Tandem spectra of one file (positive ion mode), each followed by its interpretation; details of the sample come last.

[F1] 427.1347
298.0929 100 C13H16NO7+
252.0867 38 C12H14NO5+
240.0871 34 C11H14NO5+
114.0548 34 C5H8NO2+
84.0441 24 C4H6NO+
286.0928 21 C12H16NO7+
142.0500 15 C6H8NO3+
84.0804 12 C5H10N+
168.0656 10 C8H10NO3+
122.0601 6 C7H8NO+
337.1374 6
101.0596 6 C5H9O2+
128.0707 5 C6H10NO2+
129.0544 5 C6H9O3+
220.0980 4
381.1292 4 C17H21N2O8+ (CH2O2 lost)
337.0294 4
Result: Best ion formula, uncertain: C18H23N2O10+. Another ion of the same compound would help confirm this. (p = 0.54). RT 1.5 min.

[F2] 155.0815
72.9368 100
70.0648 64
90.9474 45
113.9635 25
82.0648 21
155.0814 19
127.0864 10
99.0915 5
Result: Best ion formula, uncertain: C7H11N2O2+. Some main peaks are unassigned, so the spectrum may be mixed. RT 1.5 min.

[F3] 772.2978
276.1079 100 C11H18NO7+
138.0549 78 C7H8NO2+
186.0761 37 C8H12NO4+
126.0549 37 C6H8NO2+
168.0655 19 C8H10NO3+
144.0656 13 C6H10NO3+
479.1867 11 C19H31N2O12+
204.0866 11 C8H14NO5+
Result: C30H50N3O20+; most likely C30H49N3O20 as [M+H]+. No structure assigned. Class: Organooxygen compounds. (p = 0.85). RT 1.5 min.
Possible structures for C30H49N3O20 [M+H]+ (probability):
  47% CC(=O)NC1C(OC2C(CO)OC(O)C(NC(C)=O)C2OC(C)C(=O)O)OC(CO)C(OC2OC(CO)C(O)C(OC(C)C(=O)O)C2NC(C)=O)C1O
  4% CC(=O)NC1C(OC2C(CO)OC(OC3C(CO)OC(O)C(NC(C)=O)C3OC(C)C(=O)O)C(NC(C)=O)C2OC(C)C(=O)O)OC(CO)C(O)C1O (in silico)
  49% not listed

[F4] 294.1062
84.0805 100 C5H10N+
120.0806 91 C8H10N+
130.0497 41 C5H8NO3+
147.0763 25 C5H11N2O3+
84.0441 16 C4H6NO+
197.0531 11 C6H10N2NaO4+ (C5H7NO lost)
129.1021 11 C6H13N2O+
294.1067 6 precursor
130.0860 4 C6H12NO2+
Result: C11H17N3NaO5+; most likely C11H17N3O5 as [M+Na]+. No structure assigned. Another ion of the same compound would help confirm this. (p = 0.83). RT 1.5 min.

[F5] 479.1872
138.0548 100 C7H8NO2+
204.0866 30 C8H14NO5+
126.0546 27 C6H8NO2+
186.0760 22 C8H12NO4+
168.0654 18 C8H10NO3+
144.0653 10 C6H10NO3+
276.1084 8 C11H18NO7+
84.0440 5 C4H6NO+
98.0597 5 C5H8NO+
Result: Likely (NAG)(NAM)-None, CC(=O)NC1C(OC2C(CO)OC(O)C(NC(C)=O)C2OC(C)C(=O)O)OC(CO)C(O)C1O or a close isomer (C19H32N2O13, [M+H-H2O]+). Class: Organooxygen compounds. (p = 0.82). RT 1.5 min.
Possible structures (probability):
  48% (NAG)(NAM)-None, CC(=O)NC1C(OC2C(CO)OC(O)C(NC(C)=O)C2OC(C)C(=O)O)OC(CO)C(O)C1O as [M+H-H2O]+
  7% (NAG)(anNAM)-None, CC(=O)NC1C(OC2C3COC(O3)C(NC(C)=O)C2OC(C)C(=O)O)OC(CO)C(O)C1O as [M+H]+
  7% beta-MurNAc-(1->4)-GlcpNAc, CC(=O)NC1C(O)OC(CO)C(OC2OC(CO)C(O)C(OC(C)C(=O)O)C2NC(C)=O)C1O as [M+H-H2O]+
  3% CC(=O)NC1C(OC(=O)C(C)OC2C(O)C(CO)OC(O)C2NC(C)=O)OC(CO)C(O)C1O as [M+H-H2O]+
  35% not listed

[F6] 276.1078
138.0557 100 C7H8NO2+
84.0446 87 C4H6NO+
128.0348 85 C5H6NO3+
126.0555 57 C6H8NO2+
129.0382 55
60.0809 49 C3H10N+
144.0664 21
96.0448 17 C5H6NO+
98.0604 14 C5H8NO+
61.0843 14
84.0810 9 C5H10N+
144.1221 7
70.0654 5 C4H8N+
56.0496 5 C3H6N+
171.0859 5
97.0288 5 C5H5O2+
143.1190 4
109.0287 4 C6H5O2+
85.0480 4
Result: Best ion formula, uncertain: C11H18NO7+. (p = 0.86). RT 1.5 min.

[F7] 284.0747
85.0281 100 C4H5O2+
166.0476 59 C6H9NNaO3+
108.0441 55 C6H6NO+
138.0524 54 C5H9NNaO2+
238.0714 43
84.0441 34 C4H6NO+
70.0648 31 C4H8N+
184.0580 29 C6H11NNaO4+
284.0748 29 precursor
154.0861 29 C8H12NO2+
130.0648 20 C9H8N+
141.0157 19 C4H6NaO4+
57.0333 15 C3H5O+
84.0808 13 C5H10N+
192.0660 11 C10H10NO3+ (H5NaO4 lost)
107.0601 11
74.0601 10 C3H8NO+
80.0492 10 C5H6N+
164.0699 10 C9H10NO2+
138.0908 9 C8H12NO+
126.0542 8 C6H8NO2+
131.0334 8 C5H7O4+
174.0545 7
56.0493 7 C3H6N+
142.0969 6
131.9735 6
136.0760 6 C8H10NO+
220.0609 6
Result: [M+Na]+ of C10H15NO7; best candidate, uncertain: 2-(3-carboxypropanoylamino)hexanedioic acid, O=C(O)CCCC(NC(=O)CCC(=O)O)C(=O)O. Class: Carboxylic acids and derivatives. Another ion of the same compound would help confirm this. (p = 0.67). RT 1.6 min.

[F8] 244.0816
138.0550 100 C7H8NO2+
98.0599 72 C5H8NO+
70.0650 39 C4H8N+
152.0706 32 C8H10NO2+ (C2H4O4 lost)
180.0657 23 C9H10NO3+ (CH2O2 + H2O lost)
55.0178 20 C3H3O+
144.0656 20 C6H10NO3+
116.0706 13 C5H10NO2+
134.0964 11
71.0490 10 C4H7O+
56.0494 10 C3H6N+
110.0600 8 C6H8NO+
101.0233 8 C4H5O3+
84.0806 8 C5H10N+
165.1022 6
84.0443 5 C4H6NO+
112.0755 4 C6H10NO+
99.0439 4 C5H7O2+
Result: [M+H-H2O]+ of C10H15NO7; best candidate, uncertain: 2-(3-carboxypropanoylamino)hexanedioic acid, O=C(O)CCCC(NC(=O)CCC(=O)O)C(=O)O. Class: Carboxylic acids and derivatives. (p = 0.60). RT 1.6 min.
Possible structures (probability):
  60% 2-(3-carboxypropanoylamino)hexanedioic acid, O=C(O)CCCC(NC(=O)CCC(=O)O)C(=O)O as [M+H-H2O]+
  4% 2-(2,5-dioxopyrrolidin-1-yl)hexanedioic acid, O=C(O)CCCC(C(=O)O)N1C(=O)CCC1=O as [M+H]+
  36% not listed

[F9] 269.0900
110.0711 100
126.0911 65 C7H12NO+
70.0649 51 C4H8N+
164.0817 30
84.0805 30 C5H10N+
116.0706 26 C5H10NO2+
81.0333 25 C5H5O+
120.0806 23 C8H10N+
98.0598 14 C5H8NO+
152.0705 9 C8H10NO2+
121.0847 8
112.0502 7
56.0493 7 C3H6N+
122.0873 7
84.0440 7 C4H6NO+
172.0970 7 C8H14NO3+ (C2H4KNO lost)
95.0603 5 C5H7N2+
108.0810 5 C7H10N+
201.9957 5
Result: C10H18KN2O4+; most likely C10H18N2O4 as [M+K]+. No structure assigned. Another ion of the same compound would help confirm this. (p = 0.70). RT 1.6 min.

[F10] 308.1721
134.0962 100 C9H12N+
195.1128 96 C10H15N2O2+
167.1178 38 C9H15N2O+
308.1716 21 precursor
98.0598 19 C5H8NO+
125.0705 17 C6H9N2O+
70.0648 16 C4H8N+
166.0977 7 C8H12N3O+
84.0803 7 C5H10N+
84.0441 6 C4H6NO+
Result: Best ion formula, uncertain: C14H22N5O3+. (p = 0.57). RT 1.6 min.

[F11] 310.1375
70.0648 100 C4H8N+
165.0997 87 C7H14N2NaO+
84.0805 38 C5H10N+
213.1236 33 C10H17N2O3+ (C2H4NNaO2 lost)
135.0676 21 C8H9NO+•
98.0597 19 C5H8NO+
116.0704 18 C5H10NO2+
84.0440 18 C4H6NO+
123.0438 16 C7H7O2+
136.0759 15 C8H10NO+
134.0960 14 C9H12N+
264.1210 14
126.0549 13 C6H8NO2+
310.1386 12 precursor
128.0704 11 C6H10NO2+
211.1042 9 C8H16N2NaO3+ (C4H5NO2 lost)
246.0894 9
119.0484 8 C8H7O+
270.1851 8
147.0435 8 C9H7O2+
264.0874 8
140.0320 7 C4H7NNaO3+
166.0840 7 C7H13NNaO2+
160.8600 7
91.0538 6 C7H7+
182.0802 6 C9H12NO3+
179.8690 6
85.0281 6 C4H5O2+
Result: C12H21N3NaO5+; most likely C12H21N3O5 as [M+Na]+. No structure assigned. A better scan would help confirm this. (p = 0.87). RT 1.6 min.
Possible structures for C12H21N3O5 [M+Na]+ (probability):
  15% CC(=O)NCCCCC(NC(=O)CNC(C)=O)C(=O)O (in silico)
  85% not listed

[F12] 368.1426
165.0658 100 C8H9N2O2+
223.1057 39 C9H16N2NaO3+
222.1216 38 C9H17N3NaO2+
268.1271 30 C10H19N3NaO4+
166.0839 25 C7H13NNaO2+
84.0805 18 C5H10N+
141.1021 15 C7H13N2O+
235.1055 15 C10H16N2NaO3+
368.1434 14 precursor
137.0707 14 C7H9N2O+
253.1160 8 C10H18N2NaO4+
204.1349 7
207.1108 6 C9H16N2NaO2+
165.0998 5 C7H14N2NaO+
140.0322 5 C4H7NNaO3+
151.0496 4 C7H7N2O2+
84.0441 4 C4H6NO+
Result: C14H23N3NaO7+; most likely C14H23N3O7 as [M+Na]+. No structure assigned. Another ion of the same compound would help confirm this. (p = 0.85). RT 1.6 min.

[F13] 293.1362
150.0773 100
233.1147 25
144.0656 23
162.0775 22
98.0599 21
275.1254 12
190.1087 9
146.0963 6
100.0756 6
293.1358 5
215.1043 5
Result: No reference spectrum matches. Ranked ion formulas (unconfirmed): C12H17N6O3+ (100% of fragment height). If right, neutral C12H16N6O3, [M+H]+. If C12H17N6O3+: fragments: 275.1254 C12H15N6O2+, 233.1147 C10H13N6O+, 215.1043 C10H11N6+, 190.1087 C9H12N5+, 162.0775 C7H8N5+, 150.0773 C6H8N5+, 144.0656 C6H10NO3+, 100.0756 C5H10NO+, 98.0599 C5H8NO+. Losses from the precursor: H2O to 275.1254, C2H4O2 to 233.1147. RT 1.6 min.

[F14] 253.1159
169.0972 100 C8H13N2O2+ (C2H5NaO2 lost)
87.0437 37 C4H7O2+
84.0805 27 C5H10N+
123.0915 23 C7H11N2+
108.0442 21 C6H6NO+
85.0281 19 C4H5O2+
97.0758 14 C5H9N2+
80.0492 12 C5H6N+
123.0551 11 C6H7N2O+
126.0912 11 C7H12NO+
82.0648 9 C5H8N+
70.0648 9 C4H8N+
165.1001 9 C7H14N2NaO+ (C3H4O3 lost)
192.0663 9
95.0601 8 C5H7N2+
125.0706 7 C6H9N2O+
84.0442 7 C4H6NO+
167.1044 7 C8H16NaO2+ (C2H2N2O2 lost)
209.0927 6
238.0709 5
124.0630 4
120.0806 4 C8H10N+
Result: [M+Na]+ of C10H18N2O4; best candidate, uncertain: N,N'-Diacetyl-lysine, CC(=O)NCCCCC(NC(C)=O)C(=O)O. Class: Carboxylic acids and derivatives. A better scan would help confirm this. (p = 0.56). RT 1.6 min.
Possible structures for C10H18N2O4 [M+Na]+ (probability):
  56% N,N'-Diacetyl-lysine, CC(=O)NCCCCC(NC(C)=O)C(=O)O
  44% not listed

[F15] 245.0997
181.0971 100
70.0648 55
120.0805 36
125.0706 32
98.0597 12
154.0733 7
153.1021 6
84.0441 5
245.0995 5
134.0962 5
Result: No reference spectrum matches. No confident formula. Small ions: 153.1021 C8H13N2O+, 125.0706 C6H9N2O+, 120.0805 C8H10N+, 98.0597 C5H8NO+, 84.0441 C4H6NO+, 70.0648 C4H8N+. Commonly read as 120.0805 (phenylalanine immonium), 70.0648 (proline immonium), though other structures fit. RT 1.6 min.

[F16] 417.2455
84.0806 100 C5H10N+
70.0650 32 C4H8N+
318.1667 28 C13H24N3O6+ (C4H9N3 lost)
130.0499 26 C5H8NO3+
129.1022 19 C6H13N2O+
304.1628 17
213.1239 15 C10H17N2O3+
130.0862 15 C6H12NO2+
417.2465 14 precursor
147.1129 14 C6H15N2O2+
241.1300 13 C10H17N4O3+
246.1456 11
195.1130 11 C10H15N2O2+
112.0869 10 C5H10N3+
84.0443 8 C4H6NO+
287.1359 8
141.1023 8 C7H13N2O+
157.1082 7 C6H13N4O+
140.0818 6 C6H10N3O+
199.1077 5 C9H15N2O3+
Result: Tentatively Arg-Glu-Ile, CCC(C)C(NC(=O)C(CCC(=O)O)NC(=O)C(N)CCCN=C(N)N)C(=O)O or a related isomer (C17H32N6O6, [M+H]+). A better scan would help confirm this. (p = 0.51). RT 1.6 min.
Possible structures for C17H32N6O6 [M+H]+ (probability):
  15% Arg-Glu-Ile, CCC(C)C(NC(=O)C(CCC(=O)O)NC(=O)C(N)CCCN=C(N)N)C(=O)O
  9% Arg-Glu-Leu, CC(C)CC(NC(=O)C(CCC(=O)O)NC(=O)C(N)CCCN=C(N)N)C(=O)O
  76% not listed

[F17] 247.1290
72.0804 100 C4H10N+ valine immonium
84.0440 56 C4H6NO+
118.0860 19 C5H12NO2+ (piece *NC(C(=O)O)C(C)C)
55.0540 9 C4H7+
184.0969 8 C9H14NO3+ (CH5NO2 lost)
130.0496 8 C5H8NO3+ (piece *C(=O)CCC(N)C(=O)O)
Result: Likely gamma-glutamylvaline, CC(C)C(NC(=O)CCC(N)C(=O)O)C(=O)O (C10H18N2O5, [M+H]+). Class: Carboxylic acids and derivatives. (p = 0.71). RT 1.7 min.
Possible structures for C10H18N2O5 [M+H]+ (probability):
  71% gamma-glutamylvaline, CC(C)C(NC(=O)CCC(N)C(=O)O)C(=O)O
  4% 2-amino-5-[[(1S)-1-carboxybutyl]amino]-5-oxopentanoic acid, CCCC(NC(=O)CCC(N)C(=O)O)C(=O)O
  25% not listed

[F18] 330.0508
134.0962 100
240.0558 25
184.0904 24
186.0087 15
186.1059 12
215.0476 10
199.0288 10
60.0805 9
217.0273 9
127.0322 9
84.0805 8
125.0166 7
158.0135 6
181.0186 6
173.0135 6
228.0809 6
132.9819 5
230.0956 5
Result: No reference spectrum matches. No confident formula. Small ions: 84.0805 C5H10N+, 60.0805 C3H10N+. RT 1.7 min.

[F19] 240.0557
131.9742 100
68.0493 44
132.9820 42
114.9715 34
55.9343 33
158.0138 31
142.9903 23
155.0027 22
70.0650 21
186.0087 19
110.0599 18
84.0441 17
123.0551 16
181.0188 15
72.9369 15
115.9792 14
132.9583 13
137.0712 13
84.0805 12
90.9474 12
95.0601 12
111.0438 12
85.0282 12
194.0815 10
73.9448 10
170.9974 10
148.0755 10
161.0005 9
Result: Probably not a sample metabolite as such: iron adduct ion, FeC9H16N2O2+. (p = 0.89). RT 1.7 min.

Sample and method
Organism or sample type: Amycolatopsis japonicum
MS platform: Orbitrap ID-X
Preparation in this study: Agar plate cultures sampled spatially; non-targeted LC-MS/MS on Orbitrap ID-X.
Sample: genotype: EDDS gene deletion mutant; setting: agar plate
Data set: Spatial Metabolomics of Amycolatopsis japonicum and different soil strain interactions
Tags: Amycolatopsis japonicum, Soil bacteria, Metabolic interaction
